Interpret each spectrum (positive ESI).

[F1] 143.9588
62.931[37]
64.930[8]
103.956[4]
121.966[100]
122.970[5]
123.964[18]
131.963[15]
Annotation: Reads as inorganic or metal-containing ion. (p = 0.80). RT 12.6 min.

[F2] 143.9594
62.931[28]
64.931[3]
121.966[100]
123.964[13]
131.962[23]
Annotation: Reads as inorganic or metal-containing ion. (p = 0.80). RT 12.2 min.

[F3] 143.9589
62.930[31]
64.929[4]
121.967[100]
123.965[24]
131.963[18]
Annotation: Reads as inorganic or metal-containing ion. (p = 0.80). RT 12.4 min.

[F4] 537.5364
254.249[2]
281.296[14] = C18H37N2+
282.280[100] = C18H36NO+
283.282[21]
284.284[2]
299.306[22] = C18H39N2O+
300.309[5]
310.309[1]
535.325[4]
537.537[5] = C34H69N2O2+ (precursor)
Annotation: [M+H]+ of C34H68N2O2; a weak lead is N-[2-(hexadecanoylamino)ethyl]hexadecanamide, CCCCCCCCCCCCCCCC(=O)NCCNC(=O)CCCCCCCCCCCCCCC or something close to it. Class: Fatty Acyls. (p = 0.68). RT 11.9 min.
Structure candidates for C34H68N2O2 [M+H]+, most likely first: N-[2-(hexadecanoylamino)ethyl]hexadecanamide, CCCCCCCCCCCCCCCC(=O)NCCNC(=O)CCCCCCCCCCCCCCC, p=68% | something else, p=32%

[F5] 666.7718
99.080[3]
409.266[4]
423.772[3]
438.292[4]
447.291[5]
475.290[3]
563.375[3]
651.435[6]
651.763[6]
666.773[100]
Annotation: Reads as inorganic or metal-containing ion. This scan alone may not settle the call. (p = 0.75). RT 11.7 min.

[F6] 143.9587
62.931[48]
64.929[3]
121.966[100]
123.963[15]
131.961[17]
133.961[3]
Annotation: Reads as inorganic or metal-containing ion. (p = 0.80). RT 12.9 min.

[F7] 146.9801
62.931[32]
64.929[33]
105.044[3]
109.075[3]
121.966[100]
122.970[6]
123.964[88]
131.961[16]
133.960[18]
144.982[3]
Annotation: Reads as inorganic or metal-containing ion. (p = 0.80). RT 13.1 min.

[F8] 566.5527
252.272[13]
264.268[100] = C18H34N+
265.269[10]
266.276[7]
282.274[20]
284.297[15] = C18H38NO+
310.315[6]
563.381[6]
564.551[45]
566.559[9]
Annotation: Tentatively the lipid Cer 36:1;O2 (C36H71NO3, [M+H]+). This scan alone may not settle the call. (p = 0.61). RT 12.1 min.

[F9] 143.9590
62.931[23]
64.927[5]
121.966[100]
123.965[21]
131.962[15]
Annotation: Reads as inorganic or metal-containing ion. (p = 0.80). RT 11.9 min.

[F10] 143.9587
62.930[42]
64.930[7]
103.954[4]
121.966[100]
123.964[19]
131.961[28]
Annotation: Reads as inorganic or metal-containing ion. (p = 0.80). RT 12.4 min.

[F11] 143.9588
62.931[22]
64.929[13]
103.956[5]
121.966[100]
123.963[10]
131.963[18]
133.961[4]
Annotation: Reads as inorganic or metal-containing ion. (p = 0.80). RT 12.6 min.

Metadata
Source given for the study: food metagenome
Instrument: maXis
Preparation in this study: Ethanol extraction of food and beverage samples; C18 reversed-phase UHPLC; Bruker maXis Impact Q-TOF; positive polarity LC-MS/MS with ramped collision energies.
Material: food and beverage
Extract: ethanol
Method: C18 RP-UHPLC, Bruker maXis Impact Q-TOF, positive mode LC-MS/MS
Title: Global Foodomics dataset 3500
MassIVE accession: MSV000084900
